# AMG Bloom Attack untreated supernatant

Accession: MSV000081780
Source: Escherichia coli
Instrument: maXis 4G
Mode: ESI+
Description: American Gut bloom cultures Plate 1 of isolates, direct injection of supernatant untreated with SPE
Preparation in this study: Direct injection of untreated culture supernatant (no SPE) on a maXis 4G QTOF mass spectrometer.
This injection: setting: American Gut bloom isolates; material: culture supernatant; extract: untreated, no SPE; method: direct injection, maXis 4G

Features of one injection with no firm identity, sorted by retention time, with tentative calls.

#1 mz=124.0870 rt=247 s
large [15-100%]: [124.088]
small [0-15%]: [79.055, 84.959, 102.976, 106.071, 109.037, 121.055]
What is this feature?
Ion C6H10N3+, likely [M+H]+ of C6H9N3; structure open.

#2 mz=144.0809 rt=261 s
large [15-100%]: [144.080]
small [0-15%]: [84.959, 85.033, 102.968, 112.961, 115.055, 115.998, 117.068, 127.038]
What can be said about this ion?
Best ion formula, uncertain: C10H10N+.

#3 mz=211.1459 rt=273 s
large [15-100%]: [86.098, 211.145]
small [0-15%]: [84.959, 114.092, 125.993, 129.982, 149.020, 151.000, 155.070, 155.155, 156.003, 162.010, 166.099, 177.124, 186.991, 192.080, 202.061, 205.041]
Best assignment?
Composition C11H19N2O2+; not identified further. This scan alone may not settle the call.

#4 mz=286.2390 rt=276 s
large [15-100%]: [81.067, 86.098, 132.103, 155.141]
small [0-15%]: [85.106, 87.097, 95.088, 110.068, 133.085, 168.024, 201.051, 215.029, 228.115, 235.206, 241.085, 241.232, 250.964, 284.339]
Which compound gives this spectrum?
Tentatively Leu-C10:0, CCCCCCCCCC(=O)NC(CC(C)C)C(=O)O or a related isomer (C16H31NO3, [M+H]+). Likely class: Carboxylic acids and derivatives. This scan alone may not settle the call. Estimated probability 0.54.
Chance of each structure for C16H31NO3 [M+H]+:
- Leu-C10:0, CCCCCCCCCC(=O)NC(CC(C)C)C(=O)O (39%)
- 2-(decanoylamino)hexanoic acid, CCCCCCCCCC(=O)NC(CCCC)C(=O)O (13%)
- 2-(decanoylamino)-3-methylpentanoic acid, CCCCCCCCCC(=O)NC(C(=O)O)C(C)CC (in silico) (3%)
- not listed (45%)
Peaks:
- 132.103: C6H14NO2+
- 86.098: C5H12N+

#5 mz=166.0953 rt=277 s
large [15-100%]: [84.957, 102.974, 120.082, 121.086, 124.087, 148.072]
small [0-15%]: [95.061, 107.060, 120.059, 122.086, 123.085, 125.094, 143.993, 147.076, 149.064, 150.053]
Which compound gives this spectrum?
Fragments with one fitting formula: 124.087 C6H10N3+.

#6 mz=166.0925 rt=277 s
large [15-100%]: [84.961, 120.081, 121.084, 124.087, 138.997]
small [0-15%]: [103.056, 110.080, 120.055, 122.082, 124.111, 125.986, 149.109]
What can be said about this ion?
Unknown.

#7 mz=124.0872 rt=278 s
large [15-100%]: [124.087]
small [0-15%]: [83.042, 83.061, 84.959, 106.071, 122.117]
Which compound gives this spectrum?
Best ion formula, uncertain: C6H10N3+.

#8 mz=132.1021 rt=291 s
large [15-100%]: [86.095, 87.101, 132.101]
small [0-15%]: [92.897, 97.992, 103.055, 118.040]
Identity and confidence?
Neutral losses: CH2O2 to 86.095.

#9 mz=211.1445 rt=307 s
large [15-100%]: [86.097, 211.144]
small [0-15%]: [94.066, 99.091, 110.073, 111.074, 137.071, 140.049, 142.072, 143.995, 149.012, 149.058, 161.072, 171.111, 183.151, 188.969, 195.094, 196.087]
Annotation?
Ion C11H19N2O2+, likely [M+H]+ of C11H18N2O2; structure open.

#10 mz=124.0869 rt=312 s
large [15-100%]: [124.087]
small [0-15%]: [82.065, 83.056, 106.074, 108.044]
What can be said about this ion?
Ion C6H10N3+, likely [M+H]+ of C6H9N3; structure open.

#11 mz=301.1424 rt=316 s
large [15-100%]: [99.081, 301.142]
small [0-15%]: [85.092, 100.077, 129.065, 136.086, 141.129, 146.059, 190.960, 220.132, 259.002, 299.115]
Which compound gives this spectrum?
Best ion formula, uncertain: C16H22NaO4+. This scan alone may not settle the call.

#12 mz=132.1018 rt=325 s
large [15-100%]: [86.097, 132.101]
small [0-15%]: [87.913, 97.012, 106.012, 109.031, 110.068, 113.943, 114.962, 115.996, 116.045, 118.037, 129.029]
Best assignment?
Ion C6H14NO2+, likely [M+H]+ of C6H13NO2; structure open. Likely class: Carboxylic acids and derivatives. Estimated probability 0.89.
Chance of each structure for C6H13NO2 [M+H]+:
- Leucine, CC(C)CC(N)C(=O)O (34%)
- not listed (66%)
Peaks:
- 132.101: C6H14NO2+ (precursor)
- 86.097: C5H12N+

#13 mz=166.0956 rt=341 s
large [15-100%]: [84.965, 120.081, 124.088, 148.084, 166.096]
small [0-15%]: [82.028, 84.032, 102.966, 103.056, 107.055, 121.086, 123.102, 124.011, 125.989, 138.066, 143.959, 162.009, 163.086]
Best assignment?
Neutral losses: H2O to 148.084. Fragments with one fitting formula: 120.081 C8H10N+, 82.028 C4H4NO+.

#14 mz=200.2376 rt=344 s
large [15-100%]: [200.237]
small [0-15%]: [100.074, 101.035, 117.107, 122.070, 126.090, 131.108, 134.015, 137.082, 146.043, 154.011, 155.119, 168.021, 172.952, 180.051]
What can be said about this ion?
Best ion formula, uncertain: C13H30N+.

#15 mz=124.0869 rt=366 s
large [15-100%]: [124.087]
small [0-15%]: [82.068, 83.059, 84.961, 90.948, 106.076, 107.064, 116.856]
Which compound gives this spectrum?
Best ion formula, uncertain: C6H10N3+.

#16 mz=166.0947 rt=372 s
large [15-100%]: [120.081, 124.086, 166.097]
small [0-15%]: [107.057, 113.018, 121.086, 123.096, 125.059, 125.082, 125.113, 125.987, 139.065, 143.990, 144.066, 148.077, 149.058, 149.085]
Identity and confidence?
No annotation.

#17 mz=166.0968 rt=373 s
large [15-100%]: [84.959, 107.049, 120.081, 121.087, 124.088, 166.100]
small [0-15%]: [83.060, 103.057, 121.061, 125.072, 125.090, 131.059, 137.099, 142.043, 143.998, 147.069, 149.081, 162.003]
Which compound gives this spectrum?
Fragments with one fitting formula: 125.072 C6H9N2O+, 120.081 C8H10N+, 83.060 C4H7N2+.

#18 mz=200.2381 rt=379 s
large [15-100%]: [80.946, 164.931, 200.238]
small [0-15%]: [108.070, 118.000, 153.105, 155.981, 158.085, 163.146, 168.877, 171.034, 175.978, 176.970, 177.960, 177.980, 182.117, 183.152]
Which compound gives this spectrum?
Best ion formula, uncertain: C13H30N+.

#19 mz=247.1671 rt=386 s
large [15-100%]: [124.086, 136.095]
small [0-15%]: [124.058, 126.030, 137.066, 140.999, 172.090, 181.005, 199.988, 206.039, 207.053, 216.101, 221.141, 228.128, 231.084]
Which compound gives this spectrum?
Best ion formula, uncertain: C11H23N2O4+. This scan alone may not settle the call. Much of the strong signal is not assigned to this ion.

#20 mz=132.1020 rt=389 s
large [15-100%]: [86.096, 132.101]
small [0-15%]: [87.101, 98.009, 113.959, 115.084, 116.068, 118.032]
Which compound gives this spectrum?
Tentatively Leucine, CC(C)CC(N)C(=O)O or a related isomer (C6H13NO2, [M+H]+). Likely class: Carboxylic acids and derivatives. Estimated probability 0.61.
Chance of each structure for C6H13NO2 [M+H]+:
- Leucine, CC(C)CC(N)C(=O)O (61%)
- Isoleucine, CCC(C)C(N)C(=O)O (7%)
- not listed (32%)
Peaks:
- 132.101: C6H14NO2+ (precursor)
- 86.096: C5H12N+

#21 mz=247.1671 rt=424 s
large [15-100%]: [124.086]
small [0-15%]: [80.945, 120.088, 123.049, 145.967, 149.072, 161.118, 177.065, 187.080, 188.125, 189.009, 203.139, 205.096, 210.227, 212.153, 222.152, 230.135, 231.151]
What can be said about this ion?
Composition C12H19N6+; not identified further. This scan alone may not settle the call.

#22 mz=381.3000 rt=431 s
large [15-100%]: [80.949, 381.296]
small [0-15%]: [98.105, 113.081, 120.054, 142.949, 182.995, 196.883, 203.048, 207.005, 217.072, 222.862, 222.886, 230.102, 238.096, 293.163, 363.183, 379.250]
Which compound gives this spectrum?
Composition C21H42NaO4+; not identified further. This ion alone may not settle the call.

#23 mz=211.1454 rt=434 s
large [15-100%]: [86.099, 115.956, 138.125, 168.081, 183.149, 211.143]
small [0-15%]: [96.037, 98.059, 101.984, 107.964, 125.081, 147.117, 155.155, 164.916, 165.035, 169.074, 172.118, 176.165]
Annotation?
Composition C11H19N2O2+; not identified further. This scan alone may not settle the call. Much of the strong signal is not assigned to this ion.

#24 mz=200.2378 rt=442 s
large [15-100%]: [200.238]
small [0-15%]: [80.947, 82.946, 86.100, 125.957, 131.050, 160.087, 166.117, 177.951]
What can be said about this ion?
Best ion formula, uncertain: C13H30N+.

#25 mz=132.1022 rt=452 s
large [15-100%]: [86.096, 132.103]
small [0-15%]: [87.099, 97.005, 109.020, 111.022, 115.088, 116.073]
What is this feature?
Tentatively Leucine, CC(C)CC(N)C(=O)O or a related isomer (C6H13NO2, [M+H]+). Likely class: Carboxylic acids and derivatives. This scan alone may not settle the call. Estimated probability 0.56.
Chance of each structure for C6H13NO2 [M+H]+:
- Leucine, CC(C)CC(N)C(=O)O (56%)
- Isoleucine, CCC(C)C(N)C(=O)O (8%)
- not listed (36%)
Peaks:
- 132.103: C6H14NO2+ (precursor)
- 86.096: C5H12N+
